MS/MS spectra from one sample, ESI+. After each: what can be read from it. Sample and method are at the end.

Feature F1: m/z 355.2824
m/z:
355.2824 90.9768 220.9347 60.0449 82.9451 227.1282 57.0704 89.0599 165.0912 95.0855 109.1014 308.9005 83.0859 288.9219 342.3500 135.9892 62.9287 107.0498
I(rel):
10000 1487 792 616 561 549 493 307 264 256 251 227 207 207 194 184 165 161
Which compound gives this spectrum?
Best ion formula, uncertain: C21H39O4+. A better scan would help confirm this. Retention time: 373 s.

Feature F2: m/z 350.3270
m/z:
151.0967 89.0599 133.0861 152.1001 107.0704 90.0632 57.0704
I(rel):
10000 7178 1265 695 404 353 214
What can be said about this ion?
[M+NH4]+ of C19H40O4; a weak lead is 2-[2-(2-tridecoxyethoxy)ethoxy]ethanol, CCCCCCCCCCCCCOCCOCCOCCO or something close to it. Class: Organooxygen compounds. Retention time: 373 s.
Candidates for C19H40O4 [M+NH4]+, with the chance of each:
  2-[2-(2-tridecoxyethoxy)ethoxy]ethanol, CCCCCCCCCCCCCOCCOCCOCCO (0.50)
  2-[2-(2-tridecan-2-yloxyethoxy)ethoxy]ethanol, CCCCCCCCCCCC(C)OCCOCCOCCO (0.09)
  something else (0.41)
Assigned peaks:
  107.0704 C4H11O3+
  151.0967 C6H15O4+

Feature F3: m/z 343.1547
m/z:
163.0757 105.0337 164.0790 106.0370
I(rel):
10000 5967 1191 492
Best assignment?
Tentatively Di(propylene glycol) dibenzoate, CC(COCC(C)OC(=O)c1ccccc1)OC(=O)c1ccccc1 (C20H22O5, [M+H]+). Class: Benzene and substituted derivatives. Retention time: 373 s.
Candidates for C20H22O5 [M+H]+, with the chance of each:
  Di(propylene glycol) dibenzoate, CC(COCC(C)OC(=O)c1ccccc1)OC(=O)c1ccccc1 (0.61)
  2-(2-benzoyloxypropoxy)propyl benzoate, CC(COC(=O)c1ccccc1)OCC(C)OC(=O)c1ccccc1 (0.11)
  3-(3-benzoyloxypropoxy)propyl benzoate, O=C(OCCCOCCCOC(=O)c1ccccc1)c1ccccc1 (0.10)
  2-(1-benzoyloxypropan-2-yloxy)propyl benzoate, CC(COC(=O)c1ccccc1)OC(C)COC(=O)c1ccccc1 (0.09)
  something else (0.09)
Assigned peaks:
  105.0337 C7H5O+
  163.0757 C10H11O2+

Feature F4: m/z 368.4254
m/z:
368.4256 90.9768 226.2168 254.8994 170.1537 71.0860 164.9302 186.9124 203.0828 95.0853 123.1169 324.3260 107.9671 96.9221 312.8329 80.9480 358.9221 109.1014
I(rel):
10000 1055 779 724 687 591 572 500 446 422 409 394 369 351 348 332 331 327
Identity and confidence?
Best ion formula, uncertain: C25H54N+. A better scan would help confirm this. Retention time: 375 s.

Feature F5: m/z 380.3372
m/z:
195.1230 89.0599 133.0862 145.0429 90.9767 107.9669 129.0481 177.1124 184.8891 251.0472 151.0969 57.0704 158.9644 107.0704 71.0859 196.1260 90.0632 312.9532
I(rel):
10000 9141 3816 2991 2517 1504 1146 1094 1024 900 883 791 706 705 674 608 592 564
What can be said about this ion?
[M+NH4]+ of C20H42O5; a weak lead is 3,6,9,12-Tetraoxatetracosan-1-ol, CCCCCCCCCCCCOCCOCCOCCOCCO or something close to it. Class: Organooxygen compounds. Retention time: 376 s.
Candidates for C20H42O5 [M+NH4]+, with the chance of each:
  3,6,9,12-Tetraoxatetracosan-1-ol, CCCCCCCCCCCCOCCOCCOCCOCCO (0.66)
  2-[2-[2-(2-dodecan-2-yloxyethoxy)ethoxy]ethoxy]ethanol, CCCCCCCCCCC(C)OCCOCCOCCOCCO (0.09)
  2-[2-[2-(2-dodecan-3-yloxyethoxy)ethoxy]ethoxy]ethanol, CCCCCCCCCC(CC)OCCOCCOCCOCCO (0.06)
  something else (0.19)
Assigned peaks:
  57.0704 C4H9+
  71.0859 C5H11+
  107.0704 C4H11O3+
  151.0969 C6H15O4+
  195.1230 C8H19O5+

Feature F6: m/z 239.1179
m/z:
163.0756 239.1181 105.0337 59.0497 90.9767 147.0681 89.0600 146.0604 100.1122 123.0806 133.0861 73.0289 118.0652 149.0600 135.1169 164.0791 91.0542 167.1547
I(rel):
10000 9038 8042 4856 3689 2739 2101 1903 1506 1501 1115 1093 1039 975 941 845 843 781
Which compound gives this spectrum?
Best ion formula, uncertain: C15H15N2O+. This spectrum alone may not be enough to confirm it. Retention time: 376 s.
Assigned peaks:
  59.0497 C3H7O+
  91.0542 C7H7+
  105.0337 C7H5O+
  118.0652 C8H8N+
  123.0806 C8H11O+
  146.0604 C9H8NO+ (C6H7N lost)
  147.0681 C9H9NO+•
  239.1181 C15H15N2O+ precursor

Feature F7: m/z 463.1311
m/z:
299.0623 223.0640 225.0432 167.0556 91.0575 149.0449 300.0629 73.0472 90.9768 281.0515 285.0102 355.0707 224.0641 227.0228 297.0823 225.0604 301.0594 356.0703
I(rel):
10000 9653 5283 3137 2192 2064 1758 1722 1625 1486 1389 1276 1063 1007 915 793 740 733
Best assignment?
No formula scored well. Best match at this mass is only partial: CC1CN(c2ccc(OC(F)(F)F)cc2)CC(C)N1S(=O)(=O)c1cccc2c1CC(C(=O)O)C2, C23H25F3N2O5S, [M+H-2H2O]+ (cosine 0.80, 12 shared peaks). Retention time: 376 s.

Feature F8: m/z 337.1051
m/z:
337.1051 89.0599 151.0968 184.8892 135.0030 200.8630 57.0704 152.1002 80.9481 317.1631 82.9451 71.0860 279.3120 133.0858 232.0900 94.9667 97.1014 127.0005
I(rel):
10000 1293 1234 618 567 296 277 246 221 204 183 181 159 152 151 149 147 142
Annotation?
Best ion formula, uncertain: C18H18NaO5+. A better scan would help confirm this. Retention time: 377 s.

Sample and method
Acquired on: Q Exactive
Study design: Pregnant mouse dams were given ampicillin or PBS either before delivery (antepartum) or after birth (postpartum). Fecal and serum samples from dams and infants were profiled by untargeted LC-MS/MS over time to see how maternal antibiotics change the metabolome.
Run type: blank
Method: C18 positive mode DDA Q Exactive
Data set: Maternal Infant Mouse Antibiotics
Tags: antibiotics, milk
